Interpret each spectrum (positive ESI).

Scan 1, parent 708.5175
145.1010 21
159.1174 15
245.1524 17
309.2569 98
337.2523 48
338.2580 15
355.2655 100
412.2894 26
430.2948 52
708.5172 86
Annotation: Composition C42H71NNaO6+; not identified further. This ion alone may not settle the call. RT 543 s.

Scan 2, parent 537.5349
281.2949 12 C18H37N2+
282.2792 100 C18H36NO+
283.2825 22
299.3042 14
363.7865 4
381.7934 5
408.7953 7
497.2811 6
498.2849 6
499.2747 7
Annotation: Tentatively N-[2-(hexadecanoylamino)ethyl]hexadecanamide, CCCCCCCCCCCCCCCC(=O)NCCNC(=O)CCCCCCCCCCCCCCC or a related isomer (C34H68N2O2, [M+H]+). Likely class: Fatty Acyls. A better scan would help confirm this. (p = 0.58). RT 510 s.
Candidates for C34H68N2O2 [M+H]+, with the chance of each: N-[2-(hexadecanoylamino)ethyl]hexadecanamide, CCCCCCCCCCCCCCCC(=O)NCCNC(=O)CCCCCCCCCCCCCCC: 0.58 | not listed: 0.42

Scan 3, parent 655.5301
95.0864 47 C7H11+
109.1020 43 C8H13+
123.1167 36 C9H15+
135.1172 31 C10H15+
149.1315 46
195.1375 35 C12H19O2+
279.2313 84 C18H31O2+
280.2362 36
359.2934 100
360.2997 27
Annotation: Ion formula probably C42H71O5+. (p = 0.79). RT 529 s.

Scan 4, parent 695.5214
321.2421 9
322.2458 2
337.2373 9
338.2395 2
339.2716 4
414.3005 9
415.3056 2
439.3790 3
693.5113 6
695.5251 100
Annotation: Ion formula probably C42H72NaO6+. A better scan would help confirm this. RT 495 s.

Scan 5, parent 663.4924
128.0327 3 C3H7NNaO3+
334.2327 2
403.2579 3 C21H36N2NaO4+
421.2685 15 C21H38N2NaO5+
422.2704 4
495.2712 2
576.4617 14
577.4634 5
645.4879 4
663.4913 100 C36H68N2NaO7+ (precursor)
Annotation: Tentatively Topostin D (D640), CCCCCCCCCCCCCC(CC(=O)NCC(=O)NC(CO)C(=O)O)OC(=O)CCCCCCCCCCCC(C)C or a related isomer (C36H68N2O7, [M+Na]+). (p = 0.52). RT 541 s.
Candidates for C36H68N2O7 [M+Na]+, with the chance of each: CC(C)CCCCCCCCCCCC(=O)OC(CCCCCCCCCCC(C)C)CC(=O)NCC(=O)NC(CO)C(=O)O: 0.30 | Topostin D (D640), CCCCCCCCCCCCCC(CC(=O)NCC(=O)NC(CO)C(=O)O)OC(=O)CCCCCCCCCCCC(C)C: 0.11 | NAGlySer 15:0/16:0, CCCCCCCCCCCCCCC(=O)OC(CCCCCCCC)CCCCCCC(=O)NCC(=O)NC(CO)C(=O)O: 0.04 | CC(C)CCCCCCCCCCCC(CC(=O)NCC(=O)NC(CO)C(=O)O)OC(=O)CCCCCCCCCCC(C)C (in silico): 0.03 | not listed: 0.52

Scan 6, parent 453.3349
187.0365 100 C9H8NaO3+
188.0402 14
453.3327 12 C28H46NaO3+ (precursor)
Annotation: Ion formula probably C28H46NaO3+. (p = 0.58). RT 536 s.
Candidates for C28H46O3 [M+Na]+, with the chance of each: Cc1c(O)cc2c(c1C=O)OC(C)(CCCC(C)CCCC(C)CCCC(C)C)CC2: 0.11 | Cc1cc(O)c(C=O)c2c1OC(C)(CCCC(C)CCCC(C)CCCC(C)C)CC2: 0.10 | CC(=O)c1c(O)ccc2c1OC(C)(CCCC(C)CCCC(C)CCCC(C)C)CC2: 0.06 | CC(=O)c1cc2c(cc1O)OC(C)(CCCC(C)CCCC(C)CCCC(C)C)CC2: 0.04 | not listed: 0.69

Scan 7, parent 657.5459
147.1173 8 C11H15+
163.1485 6 C12H19+
201.1620 7
215.1794 8 C16H23+
247.2422 6 C18H31+
261.1851 10 C17H25O2+
265.2518 7
283.2610 6
357.2787 100 C24H37O2+
358.2819 24
Annotation: C42H73O5+; most likely C42H72O5 as [M+H]+. No structure assigned. (p = 0.82). RT 503 s.
Candidates for C42H72O5 [M+H]+, with the chance of each: CCCCCCCCC=CCCCCCCCC(=O)OC1CCC2(C)C(CCC3C2CC(O)C2(C)C(C(C)CCC(=O)O)CCC32)C1: 0.30 | CCCCCCCCC=CCCCCCCCC(=O)OC1CCC2(C)C(C1)CC(O)C1C2CCC2(C)C(C(C)CCC(=O)O)CCC12 (in silico): 0.07 | not listed: 0.63

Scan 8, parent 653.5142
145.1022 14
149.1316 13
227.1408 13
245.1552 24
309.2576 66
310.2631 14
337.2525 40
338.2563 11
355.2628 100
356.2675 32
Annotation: Unassigned. RT 549 s.

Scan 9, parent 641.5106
106.0495 18 C3H8NO3+
145.0608 49 C5H9N2O3+
163.0719 14 C5H11N2O4+
237.2221 100 C16H29O+
238.2251 15
266.2478 49 C17H32NO+
294.2424 61 C18H32NO2+
312.2541 26 C18H34NO3+
381.2755 34 C21H37N2O4+
399.2847 24 C21H39N2O5+
Annotation: C36H69N2O7+; most likely C36H68N2O7 as [M+H]+. No structure assigned. (p = 1.00). RT 541 s.
Candidates for C36H68N2O7 [M+H]+, with the chance of each: Topostin D (D640), CCCCCCCCCCCCCC(CC(=O)NCC(=O)NC(CO)C(=O)O)OC(=O)CCCCCCCCCCCC(C)C: 0.21 | CC(C)CCCCCCCCCCCC(=O)OC(CCCCCCCCCCC(C)C)CC(=O)NCC(=O)NC(CO)C(=O)O: 0.20 | NAGlySer 15:0/16:0, CCCCCCCCCCCCCCC(=O)OC(CCCCCCCC)CCCCCCC(=O)NCC(=O)NC(CO)C(=O)O: 0.13 | not listed: 0.46

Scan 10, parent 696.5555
158.0812 19 C7H12NO3+
161.1329 6 C12H17+
201.1631 12
215.1786 18
229.1943 6
321.2570 18
339.2680 28 C24H35O+
340.2701 10
414.3003 100 C26H40NO3+
415.3023 28
Annotation: Ion formula probably C44H74NO5+. (p = 0.81). RT 547 s.

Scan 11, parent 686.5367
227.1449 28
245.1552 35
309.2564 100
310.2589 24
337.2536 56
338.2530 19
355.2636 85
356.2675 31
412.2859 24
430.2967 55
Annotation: C42H72NO6+; most likely C42H71NO6 as [M+H]+. No structure assigned. RT 542 s.

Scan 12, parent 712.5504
158.0804 9 C7H12NO3+
161.1329 6 C12H17+
215.1797 13 C16H23+
229.1591 8 C16H21O+
321.2576 15 C24H33+
339.2694 32 C24H35O+
340.2705 7
414.2997 100 C26H40NO3+
415.3041 30
710.5327 10
Annotation: Tentatively CCCCCC=CCC=CCCCCCCCC(=O)OC1CCC2(C)C(CCC3C2CC(O)C2(C)C(C(C)CCC(=O)NCC(=O)O)CCC32)C1 or a related isomer (C44H73NO6, [M+H]+). (p = 0.59). RT 532 s.
Candidates for C44H73NO6 [M+H]+, with the chance of each: CCCCCC=CCC=CCCCCCCCC(=O)OC1CCC2(C)C(CCC3C2CC(O)C2(C)C(C(C)CCC(=O)NCC(=O)O)CCC32)C1: 0.59 | not listed: 0.41

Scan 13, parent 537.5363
119.0847 7 C9H11+
133.1029 7
157.1004 9
159.1166 10 C12H15+
185.1315 8
281.2946 18 C18H37N2+
282.2793 100 C18H36NO+
283.2831 21
299.3063 19 C18H39N2O+
363.7897 11
Annotation: C34H69N2O2+; most likely C34H68N2O2 as [M+H]+. No structure assigned. Likely class: Fatty Acyls. (p = 0.78). RT 535 s.
Candidates for C34H68N2O2 [M+H]+, with the chance of each: N-[2-(hexadecanoylamino)ethyl]hexadecanamide, CCCCCCCCCCCCCCCC(=O)NCCNC(=O)CCCCCCCCCCCCCCC: 0.39 | 2-hexyl-N-[2-(2-hexyldecanoylamino)ethyl]decanamide, CCCCCCCCC(CCCCCC)C(=O)NCCNC(=O)C(CCCCCC)CCCCCCCC: 0.06 | not listed: 0.55

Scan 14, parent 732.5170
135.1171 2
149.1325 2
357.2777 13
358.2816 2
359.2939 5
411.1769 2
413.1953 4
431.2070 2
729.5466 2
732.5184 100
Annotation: Ion formula probably C39H75NO9P+. A better scan would help confirm this. RT 515 s.

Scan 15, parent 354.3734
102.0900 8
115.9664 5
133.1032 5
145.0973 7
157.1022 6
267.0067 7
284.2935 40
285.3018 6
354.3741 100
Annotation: Composition C23H48NO+; not identified further. A better scan would help confirm this. RT 497 s.

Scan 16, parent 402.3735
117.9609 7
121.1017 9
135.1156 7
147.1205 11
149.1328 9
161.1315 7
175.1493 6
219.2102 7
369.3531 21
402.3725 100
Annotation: C27H48NO+; most likely C27H47NO as [M+H]+. No structure assigned. RT 544 s.

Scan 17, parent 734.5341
339.2680 8 C24H35O+
357.2796 4 C24H37O2+
414.3008 14 C26H40NO3+
415.3059 4
436.2802 10
716.5225 20 C44H71NNaO5+
717.5258 8
718.5245 3
732.5158 17
734.5338 100 C44H73NNaO6+ (precursor)
Annotation: Tentatively CCCCCC=CCC=CCCCCCCCC(=O)OC1CCC2(C)C(CCC3C2CC(O)C2(C)C(C(C)CCC(=O)NCC(=O)O)CCC32)C1 or a related isomer (C44H73NO6, [M+Na]+). A better scan would help confirm this. (p = 0.50). RT 518 s.
Candidates for C44H73NO6 [M+Na]+, with the chance of each: CCCCCC=CCC=CCCCCCCCC(=O)OC1CCC2(C)C(CCC3C2CC(O)C2(C)C(C(C)CCC(=O)NCC(=O)O)CCC32)C1: 0.50 | not listed: 0.50

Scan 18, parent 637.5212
147.1174 7 C11H15+
149.1317 6 C11H17+
181.1207 6
247.1679 5
261.1855 10 C17H25O2+
339.2673 5
355.2633 7 C24H35O2+
357.2782 100 C24H37O2+
358.2831 30
471.3420 16
Annotation: Likely CCCCCC=CCC=CCCCCCCCC(=O)OC1CCC2(C)C(CCC3C2CC(O)C2(C)C(C(C)CCC(=O)O)CCC32)C1 or a close isomer (C42H70O5, [M+H-H2O]+). A better scan would help confirm this. (p = 0.83). RT 553 s.
Candidates for C42H70O5 [M+H-H2O]+, with the chance of each: CCCCCC=CCC=CCCCCCCCC(=O)OC1CCC2(C)C(CCC3C2CC(O)C2(C)C(C(C)CCC(=O)O)CCC32)C1: 0.29 | CCCCCC=CCC=CCCCCCCCC(=O)OC1CCC2(C)C(C1)CC(O)C1C2CCC2(C)C(C(C)CCC(=O)O)CCC12 (in silico): 0.06 | not listed: 0.65

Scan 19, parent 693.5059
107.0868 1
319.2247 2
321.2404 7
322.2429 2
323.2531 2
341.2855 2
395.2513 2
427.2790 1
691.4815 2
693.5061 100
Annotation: Composition C42H70NaO6+; not identified further. This ion alone may not settle the call. RT 502 s.

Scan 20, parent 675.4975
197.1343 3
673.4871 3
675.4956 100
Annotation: Ion formula probably C42H68NaO5+. This ion alone may not settle the call. RT 550 s.

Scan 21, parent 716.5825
135.1181 5
149.1321 7 C11H17+
163.1497 5
323.2729 33 C24H35+
324.2769 9
341.2846 40 C24H37O+
342.2857 11
416.3163 100 C26H42NO3+
417.3196 29
418.3215 6
Annotation: C44H78NO6+; most likely C44H77NO6 as [M+H]+. No structure assigned. Likely class: Steroids and steroid derivatives. (p = 0.88). RT 523 s.
Candidates for C44H77NO6 [M+H]+, with the chance of each: CCCCCCC(O)CCCCCCCCCCC(=O)OC1CCC2(C)C(CCC3C2CCC2(C)C(C(C)CCC(=O)NCC(=O)O)CCC32)C1 (in silico): 0.17 | not listed: 0.83

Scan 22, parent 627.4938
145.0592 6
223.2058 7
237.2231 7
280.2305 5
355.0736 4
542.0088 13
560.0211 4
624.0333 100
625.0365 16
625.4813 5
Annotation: Composition C35H67N2O7+; not identified further. A better scan would help confirm this. Some main peaks are unassigned, so the spectrum may be mixed. RT 525 s.

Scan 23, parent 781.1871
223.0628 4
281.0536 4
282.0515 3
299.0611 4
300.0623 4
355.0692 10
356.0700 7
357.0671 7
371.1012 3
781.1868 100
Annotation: No annotation. RT 524 s.

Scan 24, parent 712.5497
135.1158 6
158.0808 10 C7H12NO3+
189.1627 6
201.1650 18 C15H21+
215.1801 12 C16H23+
321.2556 15
339.2681 35 C24H35O+
340.2701 6
414.3015 100 C26H40NO3+
415.3027 28
Annotation: Tentatively CCCCCC=CCC=CCCCCCCCC(=O)OC1CCC2(C)C(CCC3C2CC(O)C2(C)C(C(C)CCC(=O)NCC(=O)O)CCC32)C1 or a related isomer (C44H73NO6, [M+H]+). (p = 0.57). RT 509 s.
Candidates for C44H73NO6 [M+H]+, with the chance of each: CCCCCC=CCC=CCCCCCCCC(=O)OC1CCC2(C)C(CCC3C2CC(O)C2(C)C(C(C)CCC(=O)NCC(=O)O)CCC32)C1: 0.57 | not listed: 0.43

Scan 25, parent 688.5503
158.0804 10 C7H12NO3+
224.1306 7
321.2570 11 C24H33+
339.2690 38 C24H35O+
340.2722 8
384.3278 9 C26H42NO+
386.3445 24
414.2996 100 C26H40NO3+
415.3051 28
685.4337 16
Annotation: Tentatively CCCCCCCCCCCCCCCC(=O)OC1CCC2(C)C(CCC3C2CC(O)C2(C)C(C(C)CCC(=O)NCC(=O)O)CCC32)C1 or a related isomer (C42H73NO6, [M+H]+). (p = 0.52). RT 562 s.
Candidates for C42H73NO6 [M+H]+, with the chance of each: CCCCCCCCCCCCCCCC(=O)OC1CCC2(C)C(CCC3C2CC(O)C2(C)C(C(C)CCC(=O)NCC(=O)O)CCC32)C1: 0.40 | not listed: 0.60

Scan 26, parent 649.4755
264.2689 33 C18H34N+
279.2289 7
309.2551 10
337.2502 14
355.2618 23 C22H36NaO2+
407.2525 7 C20H36N2NaO5+
421.2699 7
562.4479 9 C34H60NO5+
631.4770 10
649.4783 100 C35H66N2NaO7+ (precursor)
Annotation: C35H66N2NaO7+; most likely C35H66N2O7 as [M+Na]+. No structure assigned. This ion alone may not settle the call. (p = 0.80). RT 525 s.

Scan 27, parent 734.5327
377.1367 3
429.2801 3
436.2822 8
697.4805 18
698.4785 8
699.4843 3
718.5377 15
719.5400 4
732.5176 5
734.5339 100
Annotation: Ion formula probably C44H73NNaO6+. A better scan would help confirm this. RT 548 s.

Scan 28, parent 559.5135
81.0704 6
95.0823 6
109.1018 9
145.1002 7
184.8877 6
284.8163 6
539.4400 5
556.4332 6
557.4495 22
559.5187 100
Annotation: Small ions: 109.1018 C8H13+, 81.0704 C6H9+. RT 497 s.

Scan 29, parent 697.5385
147.1167 1 C11H15+
323.2569 9 C18H36NaO3+
324.2595 2
397.2690 3
414.3001 1
415.3074 1 C23H43O6+
695.5189 1
697.5381 100 C42H74NaO6+ (precursor)
Annotation: Ion formula probably C42H74NaO6+. (p = 0.54). RT 515 s.
Candidates for C42H74O6 [M+Na]+, with the chance of each: CCCCCCC(O)CCCCCCCCCCC(=O)OC1CCC2(C)C(CCC3C2CC(O)C2(C)C(C(C)CCC(=O)O)CCC32)C1 (in silico): 0.11 | not listed: 0.89

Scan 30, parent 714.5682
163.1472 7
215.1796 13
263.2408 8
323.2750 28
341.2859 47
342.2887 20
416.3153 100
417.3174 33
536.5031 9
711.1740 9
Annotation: Ion formula probably C44H76NO6+. RT 501 s.
